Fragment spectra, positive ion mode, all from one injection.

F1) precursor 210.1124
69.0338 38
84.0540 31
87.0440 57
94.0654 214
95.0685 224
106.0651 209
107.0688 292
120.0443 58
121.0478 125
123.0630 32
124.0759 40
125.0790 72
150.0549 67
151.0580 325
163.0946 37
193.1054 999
Ion formula probably C11H16NO3+. Another ion of the same compound would help confirm this. Some main peaks are unassigned, so the spectrum may be mixed.

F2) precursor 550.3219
67.0543 460 C5H7+
79.0541 365 C6H7+
81.0700 821 C6H9+
85.0283 471 C4H5O2+
93.0699 878 C7H9+
95.0856 756 C7H11+
105.0698 832 C8H9+
107.0856 645 C8H11+
109.1012 497 C8H13+
119.0856 660 C9H11+
121.1011 690 C9H13+
131.0856 316 C10H11+
133.1013 753 C10H13+
135.1171 278 C10H15+
145.1010 519 C11H13+
147.1167 999 C11H15+
157.1014 357 C12H13+
159.1165 466 C12H15+
169.1009 289 C13H13+
171.1170 532 C13H15+
173.1326 342 C13H17+
197.1317 408 C15H17+
Ion C26H48NO11+, likely [M+NH4]+ of C26H44O11; structure open. A better scan would help confirm this.

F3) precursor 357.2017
87.0440 31
106.0651 999 C7H8N+
192.1020 40
219.7505 11
Ion formula probably C17H29N2O6+.
